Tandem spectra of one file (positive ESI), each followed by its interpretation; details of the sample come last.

{"SpectrumId": "F1", "Z": "1+", "Precursor": 901.5502, "ms2": [[545.2197, 1.00, "C33H29N4O4+"], [605.2410, 0.74, "C35H33N4O6+"], [573.2148, 0.39, "C34H29N4O5+"], [546.2227, 0.21], [606.2441, 0.19], [529.2250, 0.15], [623.2514, 0.13, "C35H35N4O7+"], [574.2182, 0.09], [517.2254, 0.09, "C32H29N4O3+"], [563.2302, 0.08, "C33H31N4O5+"]]}
Assignment: Likely formula C55H72N4O7 ([M+H]+, ion C55H73N4O7+). Eluted at 381 s. Energy setting: 30.
Candidates for C55H72N4O7 [M+H]+, with the chance of each: C=Cc1c(C)c2cc3nc(c4c5[nH]c(cc6nc(cc1[nH]2)C(C=O)=C6CC)c(C)c5C(=O)C4(O)C(=O)OC)C(CCC(=O)OCC=C(C)CCCC(C)CCCC(C)CCCC(C)C)C3C 24%; none of these 76%

{"SpectrumId": "F2", "Z": "1+", "Precursor": 663.4557, "ms2": [[495.2672, 1.00, "C30H40O4P+"], [439.2045, 0.37, "C26H32O4P+"], [551.3300, 0.19, "C34H48O4P+"], [496.2707, 0.19], [383.1419, 0.06, "C22H24O4P+"], [440.2081, 0.06], [552.3336, 0.05], [607.3923, 0.02], [136.0624, 0.01]]}
Assignment: Likely Tris(2,4-di-tert-butylphenyl)phosphate, CC(C)(C)c1ccc(OP(=O)(Oc2ccc(C(C)(C)C)cc2C(C)(C)C)Oc2ccc(C(C)(C)C)cc2C(C)(C)C)c(C(C)(C)C)c1 (C42H63O4P, [M+H]+). Eluted at 381 s. Energy setting: 30.
Candidates for C42H63O4P [M+H]+, with the chance of each: Tris(2,4-di-tert-butylphenyl)phosphate, CC(C)(C)c1ccc(OP(=O)(Oc2ccc(C(C)(C)C)cc2C(C)(C)C)Oc2ccc(C(C)(C)C)cc2C(C)(C)C)c(C(C)(C)C)c1 83%; none of these 17%

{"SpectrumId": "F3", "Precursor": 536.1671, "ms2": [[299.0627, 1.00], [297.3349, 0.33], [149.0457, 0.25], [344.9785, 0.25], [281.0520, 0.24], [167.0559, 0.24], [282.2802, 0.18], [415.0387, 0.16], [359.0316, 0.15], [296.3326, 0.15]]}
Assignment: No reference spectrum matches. No formula scored well. Eluted at 381 s. Energy setting: 30.

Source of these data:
MS platform: Thermo Orbitrap Exploris 120
Method: positive ion mode
Material: sterilized milk culture
Treatment: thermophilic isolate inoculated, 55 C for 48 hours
Strain: isolate FR1
Group: thermophile
Run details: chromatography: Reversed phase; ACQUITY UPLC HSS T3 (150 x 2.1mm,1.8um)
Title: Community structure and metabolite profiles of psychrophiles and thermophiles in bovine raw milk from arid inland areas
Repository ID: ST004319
